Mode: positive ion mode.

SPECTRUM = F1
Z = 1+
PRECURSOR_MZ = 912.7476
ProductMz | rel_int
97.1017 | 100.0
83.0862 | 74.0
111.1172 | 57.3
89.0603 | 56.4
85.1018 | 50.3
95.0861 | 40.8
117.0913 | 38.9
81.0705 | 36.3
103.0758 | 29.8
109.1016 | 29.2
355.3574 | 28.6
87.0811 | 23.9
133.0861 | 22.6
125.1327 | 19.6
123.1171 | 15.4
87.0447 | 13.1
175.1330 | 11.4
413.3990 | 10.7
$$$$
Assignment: Low-mass fragments fit 125.1327 C9H17+, 123.1171 C9H15+, 117.0913 C6H13O2+, 111.1172 C8H15+, 109.1016 C8H13+, 103.0758 C5H11O2+, 97.1017 C7H13+, 95.0861 C7H11+, 89.0603 C4H9O2+, 87.0811 C5H11O+, 87.0447 C4H7O2+, 85.1018 C6H13+, 83.0862 C6H11+, 81.0705 C6H9+. Possible markers: 89.0603 (polyethylene glycol unit). Retention time: 11.7 min.

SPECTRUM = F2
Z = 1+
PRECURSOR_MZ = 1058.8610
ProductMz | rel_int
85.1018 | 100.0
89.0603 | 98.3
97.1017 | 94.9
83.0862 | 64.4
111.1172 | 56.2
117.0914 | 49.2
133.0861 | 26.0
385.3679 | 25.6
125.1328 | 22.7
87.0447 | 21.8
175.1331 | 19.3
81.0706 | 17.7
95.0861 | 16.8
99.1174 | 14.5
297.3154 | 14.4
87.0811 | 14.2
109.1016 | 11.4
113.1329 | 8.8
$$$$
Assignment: Low-mass fragments fit 125.1328 C9H17+, 117.0914 C6H13O2+, 113.1329 C8H17+, 111.1172 C8H15+, 109.1016 C8H13+, 99.1174 C7H15+, 97.1017 C7H13+, 95.0861 C7H11+, 89.0603 C4H9O2+, 87.0811 C5H11O+, 87.0447 C4H7O2+, 85.1018 C6H13+, 83.0862 C6H11+, 81.0706 C6H9+. Possible markers: 89.0603 (polyethylene glycol unit). Retention time: 11.7 min.

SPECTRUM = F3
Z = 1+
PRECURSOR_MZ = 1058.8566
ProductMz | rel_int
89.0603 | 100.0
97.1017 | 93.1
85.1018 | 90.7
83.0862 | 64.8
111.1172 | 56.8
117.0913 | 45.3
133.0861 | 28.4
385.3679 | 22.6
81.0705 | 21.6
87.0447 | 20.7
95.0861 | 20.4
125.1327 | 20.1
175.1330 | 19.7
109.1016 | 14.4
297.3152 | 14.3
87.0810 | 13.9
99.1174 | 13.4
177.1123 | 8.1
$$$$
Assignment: Low-mass fragments fit 125.1327 C9H17+, 117.0913 C6H13O2+, 111.1172 C8H15+, 109.1016 C8H13+, 99.1174 C7H15+, 97.1017 C7H13+, 95.0861 C7H11+, 89.0603 C4H9O2+, 87.0810 C5H11O+, 87.0447 C4H7O2+, 85.1018 C6H13+, 83.0862 C6H11+, 81.0705 C6H9+. Possible markers: 89.0603 (polyethylene glycol unit). Retention time: 11.8 min.

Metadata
Organism: Mus musculus
Mass spectrometer: Q Exactive
Preparation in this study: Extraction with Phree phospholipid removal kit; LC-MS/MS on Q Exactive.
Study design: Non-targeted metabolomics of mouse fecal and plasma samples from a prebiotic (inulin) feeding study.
Run details: material: feces; extract: Phree phospholipid removal kit; treatment: inulin prebiotic
Data set: Plasma and Fecal Samples
Accession: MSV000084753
